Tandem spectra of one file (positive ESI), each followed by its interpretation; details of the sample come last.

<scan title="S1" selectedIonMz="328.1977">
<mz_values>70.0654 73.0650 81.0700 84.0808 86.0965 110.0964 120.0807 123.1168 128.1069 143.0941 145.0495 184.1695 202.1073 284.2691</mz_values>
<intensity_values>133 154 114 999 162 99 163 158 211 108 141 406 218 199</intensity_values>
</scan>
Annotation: Ion formula probably C14H26N5O4+. Another ion of the same compound would help confirm this. Retention 473 s.
Assigned peaks: m/z 70.0654 C4H8N+ | m/z 73.0650 C4H9O+ | m/z 81.0700 C6H9+ | m/z 84.0808 C5H10N+ | m/z 86.0965 C5H12N+ | m/z 110.0964 C7H12N+ | m/z 120.0807 C8H10N+ | m/z 123.1168 C9H15+ | m/z 128.1069 C7H14NO+ | m/z 145.0495 C6H9O4+ | m/z 184.1695 C11H22NO+ | m/z 202.1073 C9H16NO4+

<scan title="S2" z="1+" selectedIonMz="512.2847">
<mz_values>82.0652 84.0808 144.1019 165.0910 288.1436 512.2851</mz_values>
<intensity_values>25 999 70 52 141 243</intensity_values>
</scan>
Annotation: Ranked ion formulas (unconfirmed): C26H42NO9+ (100% of fragment height). Assuming C26H42NO9+: fragments: 288.1436 C13H22NO6+, 165.0910 C10H13O2+. Retention 474 s.

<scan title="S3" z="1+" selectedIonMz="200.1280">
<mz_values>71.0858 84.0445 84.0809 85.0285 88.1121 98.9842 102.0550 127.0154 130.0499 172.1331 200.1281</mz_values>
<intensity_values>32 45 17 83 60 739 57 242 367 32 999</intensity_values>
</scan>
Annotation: Composition C10H18NO3+; not identified further. Another ion of the same compound would help confirm this. Retention 477 s.

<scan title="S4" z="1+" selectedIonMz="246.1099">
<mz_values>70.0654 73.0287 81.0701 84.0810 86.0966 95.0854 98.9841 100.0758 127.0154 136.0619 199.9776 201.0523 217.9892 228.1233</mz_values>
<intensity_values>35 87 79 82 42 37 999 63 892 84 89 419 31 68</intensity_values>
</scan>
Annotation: Ranked ion formulas (unconfirmed): C7H21NO6P+ (76% of fragment height). Precursor loses C2H7N to 201.0523. Fragments with one fitting formula: 136.0619 C5H6N5+, 100.0758 C5H10NO+, 84.0810 C5H10N+, 81.0701 C6H9+, 73.0287 C3H5O2+. Retention 480 s.

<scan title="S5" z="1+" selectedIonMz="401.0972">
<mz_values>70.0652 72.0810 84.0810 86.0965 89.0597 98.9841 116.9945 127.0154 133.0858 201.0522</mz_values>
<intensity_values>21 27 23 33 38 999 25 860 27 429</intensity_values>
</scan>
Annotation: Ion formula probably C10H27O12P2+. Retention 481 s.
Structure candidates for C5H13O6P [2M+H]+, most likely first: 2,3-dihydroxypropyl ethyl hydrogen phosphate, CCOP(=O)(O)OCC(O)CO (30%) | 1,3-dihydroxypropan-2-yl ethyl hydrogen phosphate, CCOP(=O)(O)OC(CO)CO (19%) | other (51%)
Assigned peaks: m/z 98.9841 H4O4P+ | m/z 127.0154 C2H8O4P+ | m/z 201.0522 C5H14O6P+

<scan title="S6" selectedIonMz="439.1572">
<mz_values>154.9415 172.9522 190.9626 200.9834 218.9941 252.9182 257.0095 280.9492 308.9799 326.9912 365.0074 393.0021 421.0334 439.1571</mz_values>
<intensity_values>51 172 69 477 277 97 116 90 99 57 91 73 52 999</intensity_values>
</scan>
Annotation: Composition C19H28NaO10+; not identified further. This scan alone may not settle the call. Retention 481 s.

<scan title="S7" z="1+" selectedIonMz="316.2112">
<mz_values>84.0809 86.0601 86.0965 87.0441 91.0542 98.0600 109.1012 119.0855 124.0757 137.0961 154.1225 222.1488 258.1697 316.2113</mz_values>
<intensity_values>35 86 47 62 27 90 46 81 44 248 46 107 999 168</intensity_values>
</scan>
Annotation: Ion formula probably C16H30NO5+. Retention 482 s.
Assigned peaks: m/z 86.0601 C4H8NO+ | m/z 86.0965 C5H12N+ | m/z 87.0441 C4H7O2+ | m/z 98.0600 C5H8NO+ | m/z 109.1012 C8H13+ | m/z 119.0855 C9H11+ | m/z 124.0757 C7H10NO+ | m/z 137.0961 C9H13O+ | m/z 154.1225 C9H16NO+ | m/z 222.1488 C13H20NO2+ (loss of C3H10O3) | m/z 258.1697 C13H24NO4+ (loss of C3H6O) | m/z 316.2113 precursor

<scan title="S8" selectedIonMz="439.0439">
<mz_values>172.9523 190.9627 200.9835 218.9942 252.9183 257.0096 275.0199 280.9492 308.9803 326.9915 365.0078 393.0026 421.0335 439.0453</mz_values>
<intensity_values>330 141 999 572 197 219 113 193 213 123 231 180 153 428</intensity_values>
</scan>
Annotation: Precursor loses H2O to 421.0335, C2H6O to 393.0026. Retention 482 s.

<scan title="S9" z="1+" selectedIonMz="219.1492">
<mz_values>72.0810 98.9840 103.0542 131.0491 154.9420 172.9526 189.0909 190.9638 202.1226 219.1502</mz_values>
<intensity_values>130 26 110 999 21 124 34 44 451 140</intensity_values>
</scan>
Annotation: Tentatively Cinnamoyl putrescin, NCCCCNC(=O)C=Cc1ccccc1 (C13H18N2O, [M+H]+). Likely class: Cinnamic acids and derivatives. Retention 482 s.
Structure candidates for C13H18N2O [M+H]+, most likely first: Cinnamoyl putrescin, NCCCCNC(=O)C=Cc1ccccc1 (66%) | other (34%)
Assigned peaks: m/z 72.0810 C4H10N+ | m/z 103.0542 C8H7+ | m/z 131.0491 C9H7O+ (loss of C4H12N2) | m/z 202.1226 C13H16NO+ (loss of NH3) | m/z 219.1502 precursor

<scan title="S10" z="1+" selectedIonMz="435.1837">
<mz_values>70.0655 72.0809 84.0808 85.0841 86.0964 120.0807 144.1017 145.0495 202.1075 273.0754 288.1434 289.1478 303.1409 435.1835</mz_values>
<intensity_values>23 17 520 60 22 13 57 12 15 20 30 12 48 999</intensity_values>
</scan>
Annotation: Fragments with one fitting formula: 144.1017 C7H14NO2+, 84.0808 C5H10N+. Possible markers: 84.0808 (lysine or pipecolate immonium). Retention 483 s.

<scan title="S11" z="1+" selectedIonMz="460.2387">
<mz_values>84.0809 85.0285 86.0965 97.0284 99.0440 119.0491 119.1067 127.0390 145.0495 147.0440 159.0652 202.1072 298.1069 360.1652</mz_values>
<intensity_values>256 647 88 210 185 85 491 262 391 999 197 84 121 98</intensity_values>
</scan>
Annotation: Ion formula probably C18H38NO12+. This scan alone may not settle the call. Retention 485 s.
Assigned peaks: m/z 85.0285 C4H5O2+ | m/z 97.0284 C5H5O2+ | m/z 99.0440 C5H7O2+ | m/z 119.0491 C8H7O+ | m/z 119.1067 C6H15O2+ | m/z 127.0390 C6H7O3+ | m/z 145.0495 C6H9O4+ | m/z 147.0440 C9H7O2+ | m/z 159.0652 C7H11O4+ | m/z 202.1072 C9H16NO4+ | m/z 360.1652 C16H26NO8+

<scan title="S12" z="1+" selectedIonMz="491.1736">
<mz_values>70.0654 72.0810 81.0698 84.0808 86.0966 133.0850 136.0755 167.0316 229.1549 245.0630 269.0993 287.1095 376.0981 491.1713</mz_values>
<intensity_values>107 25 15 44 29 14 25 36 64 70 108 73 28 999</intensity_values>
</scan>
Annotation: Fragments with one fitting formula: 136.0755 C8H10NO+, 86.0966 C5H12N+, 84.0808 C5H10N+, 81.0698 C6H9+, 72.0810 C4H10N+, 70.0654 C4H8N+. Possible markers: 136.0755 (tyrosine immonium), 86.0966 (leucine or isoleucine immonium), 84.0808 (lysine or pipecolate immonium). Retention 486 s.

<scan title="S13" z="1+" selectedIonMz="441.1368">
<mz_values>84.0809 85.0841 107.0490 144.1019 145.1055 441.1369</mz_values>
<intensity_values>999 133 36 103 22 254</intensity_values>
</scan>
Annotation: Fragments with one fitting formula: 144.1019 C7H14NO2+, 84.0809 C5H10N+. Possible markers: 84.0809 (lysine or pipecolate immonium). Retention 486 s.

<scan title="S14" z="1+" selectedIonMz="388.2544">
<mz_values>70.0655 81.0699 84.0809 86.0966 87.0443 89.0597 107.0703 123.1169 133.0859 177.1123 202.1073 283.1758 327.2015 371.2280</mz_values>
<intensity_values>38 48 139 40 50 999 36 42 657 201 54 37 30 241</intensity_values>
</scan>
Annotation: Likely Octaethylene glycol, OCCOCCOCCOCCOCCOCCOCCOCCO (C16H34O9, [M+NH4]+). Likely class: Organooxygen compounds. Retention 487 s.
Structure candidates for C16H34O9 [M+NH4]+, most likely first: Octaethylene glycol, OCCOCCOCCOCCOCCOCCOCCOCCO (88%) | other (12%)
Assigned peaks: m/z 81.0699 C6H9+ | m/z 87.0443 C4H7O2+ | m/z 89.0597 C4H9O2+ (*CCOCCO) | m/z 123.1169 C9H15+ | m/z 133.0859 C6H13O3+ (*CCOCCOCCO) | m/z 177.1123 C8H17O4+ (*CCOCCOCCOCCO) | m/z 202.1073 C9H16NO4+ | m/z 371.2280 C16H35O9+ (loss of NH3)

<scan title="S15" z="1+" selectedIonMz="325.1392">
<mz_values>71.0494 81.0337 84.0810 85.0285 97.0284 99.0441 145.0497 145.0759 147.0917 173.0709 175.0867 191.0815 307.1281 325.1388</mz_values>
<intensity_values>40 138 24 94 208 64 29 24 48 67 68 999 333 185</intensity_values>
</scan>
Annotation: Likely Quinoxalinedione + 2Methyl +, Cc1cc2[nH]c(=O)c(=O)n(CC(O)C(O)C(O)CO)c2cc1C (C15H20N2O6, [M+H]+). Likely class: Diazanaphthalenes. Retention 487 s.
Structure candidates for C15H20N2O6 [M+H]+, most likely first: Quinoxalinedione + 2Methyl +, Cc1cc2[nH]c(=O)c(=O)n(CC(O)C(O)C(O)CO)c2cc1C (78%) | other (22%)
Assigned peaks: m/z 81.0337 C5H5O+ | m/z 85.0285 C4H5O2+ | m/z 97.0284 C5H5O2+ | m/z 99.0441 C5H7O2+ | m/z 147.0917 C9H11N2+ | m/z 173.0709 C10H9N2O+ | m/z 175.0867 C10H11N2O+ | m/z 191.0815 C10H11N2O2+ (*n1c(=O)c(=O)[nH]c2cc(C)c(C)cc21) | m/z 307.1281 C15H19N2O5+ (loss of H2O) | m/z 325.1388 precursor

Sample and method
Organism or sample type: Solanum lycopersicum
Acquired on: Q Exactive
Study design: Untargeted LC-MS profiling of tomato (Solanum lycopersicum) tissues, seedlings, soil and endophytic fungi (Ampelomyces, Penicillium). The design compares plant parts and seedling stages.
Extract: methanol-water (1:1)
Method: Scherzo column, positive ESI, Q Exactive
Material: Seedling
Time: 48h
Title: Tomato Endophyte Positive Mode
Accession: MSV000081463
